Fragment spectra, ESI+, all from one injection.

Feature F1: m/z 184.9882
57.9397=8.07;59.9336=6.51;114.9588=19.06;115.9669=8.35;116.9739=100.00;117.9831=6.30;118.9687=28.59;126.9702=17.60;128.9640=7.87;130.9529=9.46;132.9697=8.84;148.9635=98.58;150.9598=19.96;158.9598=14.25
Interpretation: Reads as inorganic or metal-containing ion. Confidence 0.80. Observed at 11.0 min.

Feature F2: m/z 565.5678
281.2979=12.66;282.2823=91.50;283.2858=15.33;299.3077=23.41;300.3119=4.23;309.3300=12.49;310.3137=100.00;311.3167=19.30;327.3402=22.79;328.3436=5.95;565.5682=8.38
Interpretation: Best ion formula, uncertain: C36H73N2O2+. This spectrum alone may not be enough to confirm it. Much of the strong signal is not assigned to this ion. Observed at 9.5 min.

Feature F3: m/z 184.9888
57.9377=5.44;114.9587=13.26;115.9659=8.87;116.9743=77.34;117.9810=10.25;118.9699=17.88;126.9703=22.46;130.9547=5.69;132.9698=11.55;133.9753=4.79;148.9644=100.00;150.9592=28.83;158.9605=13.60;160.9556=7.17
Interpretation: Reads as inorganic or metal-containing ion. Confidence 0.80. Observed at 11.6 min.

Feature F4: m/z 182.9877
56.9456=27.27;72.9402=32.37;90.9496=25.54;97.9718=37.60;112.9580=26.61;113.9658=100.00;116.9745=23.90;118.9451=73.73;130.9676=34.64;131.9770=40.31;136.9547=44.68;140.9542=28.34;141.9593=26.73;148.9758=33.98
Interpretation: Reads as inorganic or metal-containing ion. Confidence 0.80. Observed at 12.5 min.

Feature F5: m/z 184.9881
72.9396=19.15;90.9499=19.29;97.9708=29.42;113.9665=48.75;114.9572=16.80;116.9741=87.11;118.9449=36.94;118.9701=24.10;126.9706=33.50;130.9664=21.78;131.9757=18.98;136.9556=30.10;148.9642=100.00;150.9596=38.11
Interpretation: Reads as inorganic or metal-containing ion. Confidence 0.80. Observed at 12.2 min.

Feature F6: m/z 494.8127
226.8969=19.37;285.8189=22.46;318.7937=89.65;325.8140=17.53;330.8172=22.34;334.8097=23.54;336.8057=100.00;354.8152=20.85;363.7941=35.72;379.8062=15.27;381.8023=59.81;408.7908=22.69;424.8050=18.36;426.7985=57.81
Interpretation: Reads as inorganic or metal-containing ion. Confidence 0.80. Observed at 11.1 min.

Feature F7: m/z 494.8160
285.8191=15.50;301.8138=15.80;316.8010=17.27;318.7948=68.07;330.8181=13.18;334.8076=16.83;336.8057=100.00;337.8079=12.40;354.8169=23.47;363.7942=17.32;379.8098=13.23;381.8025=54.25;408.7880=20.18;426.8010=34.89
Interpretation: Reads as inorganic or metal-containing ion. Confidence 0.80. Observed at 10.5 min.

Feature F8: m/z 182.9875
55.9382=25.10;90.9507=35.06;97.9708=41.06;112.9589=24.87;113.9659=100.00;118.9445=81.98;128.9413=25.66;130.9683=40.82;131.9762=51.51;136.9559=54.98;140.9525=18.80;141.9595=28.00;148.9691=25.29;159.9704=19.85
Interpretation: Reads as inorganic or metal-containing ion. Confidence 0.80. Observed at 12.5 min.

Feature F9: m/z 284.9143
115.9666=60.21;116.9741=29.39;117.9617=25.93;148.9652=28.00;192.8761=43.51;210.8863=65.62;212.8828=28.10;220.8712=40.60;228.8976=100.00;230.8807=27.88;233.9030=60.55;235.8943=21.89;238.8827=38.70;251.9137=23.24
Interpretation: Reads as inorganic or metal-containing ion. Confidence 0.80. Observed at 10.6 min.

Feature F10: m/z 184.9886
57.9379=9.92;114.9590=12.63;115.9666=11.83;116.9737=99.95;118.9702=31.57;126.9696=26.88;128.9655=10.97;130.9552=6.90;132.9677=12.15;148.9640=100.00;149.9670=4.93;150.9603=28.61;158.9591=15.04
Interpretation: Reads as inorganic or metal-containing ion. Confidence 0.80. Observed at 10.5 min.

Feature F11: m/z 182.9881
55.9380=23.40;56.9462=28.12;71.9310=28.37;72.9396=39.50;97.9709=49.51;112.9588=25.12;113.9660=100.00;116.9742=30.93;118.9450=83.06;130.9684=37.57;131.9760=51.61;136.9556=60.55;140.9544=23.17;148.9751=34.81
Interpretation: Reads as inorganic or metal-containing ion. Confidence 0.80. Observed at 12.4 min.

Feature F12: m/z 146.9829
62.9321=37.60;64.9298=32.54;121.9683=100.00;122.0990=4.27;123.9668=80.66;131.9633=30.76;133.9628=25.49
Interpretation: Reads as inorganic or metal-containing ion. Confidence 0.80. Observed at 12.1 min.

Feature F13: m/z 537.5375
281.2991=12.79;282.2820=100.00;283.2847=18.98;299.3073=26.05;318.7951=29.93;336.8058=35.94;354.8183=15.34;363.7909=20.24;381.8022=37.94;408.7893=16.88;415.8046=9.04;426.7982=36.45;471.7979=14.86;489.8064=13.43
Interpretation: Ion formula C34H69N2O2+; adduct and structure open. Much of the strong signal is not assigned to this ion. Observed at 11.4 min.

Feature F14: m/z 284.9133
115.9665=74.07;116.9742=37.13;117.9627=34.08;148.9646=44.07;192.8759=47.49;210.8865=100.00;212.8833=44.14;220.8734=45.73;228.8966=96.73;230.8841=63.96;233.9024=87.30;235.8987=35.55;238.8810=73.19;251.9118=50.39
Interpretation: Reads as inorganic or metal-containing ion. Confidence 0.80. Observed at 11.1 min.

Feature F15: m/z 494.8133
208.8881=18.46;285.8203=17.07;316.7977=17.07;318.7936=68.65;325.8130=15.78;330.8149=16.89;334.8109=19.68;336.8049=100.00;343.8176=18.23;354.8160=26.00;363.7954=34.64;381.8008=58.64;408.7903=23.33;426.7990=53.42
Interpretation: Reads as inorganic or metal-containing ion. Confidence 0.80. Observed at 10.6 min.

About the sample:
Instrument: impact
Study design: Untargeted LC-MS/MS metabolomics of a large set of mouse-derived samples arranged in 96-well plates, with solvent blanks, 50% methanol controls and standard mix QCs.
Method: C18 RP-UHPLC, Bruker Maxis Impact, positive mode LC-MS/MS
Run type: blank
Repository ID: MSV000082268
